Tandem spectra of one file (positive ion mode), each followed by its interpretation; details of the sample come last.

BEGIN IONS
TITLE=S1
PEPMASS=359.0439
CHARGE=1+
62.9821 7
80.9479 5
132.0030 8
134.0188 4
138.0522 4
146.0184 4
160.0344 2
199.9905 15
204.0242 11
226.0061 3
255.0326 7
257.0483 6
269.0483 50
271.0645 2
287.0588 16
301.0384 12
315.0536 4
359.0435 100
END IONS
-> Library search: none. Candidate ion formulas, none certain: C14H15O9S+, score 0.10. Retention 0.3 min.

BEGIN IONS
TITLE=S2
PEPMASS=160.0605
56.0500 9 C3H6N+
60.0449 14 C2H6NO+
61.9613 3
72.0814 3
72.9374 9
74.0603 21 C3H8NO+ (C3H2O3 lost)
86.0602 42 C4H8NO+ (C2H2O3 lost)
88.0394 24 C3H6NO2+ (C3H4O2 lost)
90.9480 9
102.0549 17 C4H8NO2+ (C2H2O2 lost)
104.0707 7 C4H10NO2+ (C2O2 lost)
113.9637 37
114.0549 36 C5H8NO2+ (CH2O2 lost)
125.0032 3
131.9745 20
132.0655 100 C5H10NO3+ (CO lost)
140.8555 3
160.0606 16 precursor
END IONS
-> Ion formula C6H10NO4+; adduct and structure open. Likely class: Carboxylic acids and derivatives. Confidence 1.00. Retention 0.7 min.
Candidates, with the chance of each: N-(2-hydroxyethyl)iminodiacetic acid, O=C(O)CN(CCO)CC(=O)O as [M+H-H2O]+ 0.30 | 2-(2-oxomorpholin-4-yl)acetic acid, O=C(O)CN1CCOC(=O)C1 as [M+H]+ 0.16 | 4-(2-hydroxyethyl)morpholine-2,5-dione, O=C1CN(CCO)C(=O)CO1 as [M+H]+ 0.04 | O=C1CN(CCO)CC(=O)O1 as [M+H]+ (in silico) 0.03 | none of these 0.47

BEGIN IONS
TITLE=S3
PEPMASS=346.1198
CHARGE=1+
110.0600 6 C6H8NO+
112.0366 7 C3H7NNaO2+
126.0911 3
138.0912 9 C8H12NO+
178.1224 12 C11H16NO+
226.0537 100 C10H12NO3S+
261.1585 4
284.3524 3
286.2569 4
346.1194 96 precursor
END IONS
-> Tentative composition C15H21N3NaO3S+. Confidence 0.62. Retention 2.9 min.

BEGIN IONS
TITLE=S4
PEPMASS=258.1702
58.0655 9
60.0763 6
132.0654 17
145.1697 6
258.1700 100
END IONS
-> Tentative composition C13H24NO4+. Another ion of the same compound would help confirm this. Confidence 0.74. Retention 3.0 min.

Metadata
Source given for the study: environmental samples
Instrument: Q Exactive
Run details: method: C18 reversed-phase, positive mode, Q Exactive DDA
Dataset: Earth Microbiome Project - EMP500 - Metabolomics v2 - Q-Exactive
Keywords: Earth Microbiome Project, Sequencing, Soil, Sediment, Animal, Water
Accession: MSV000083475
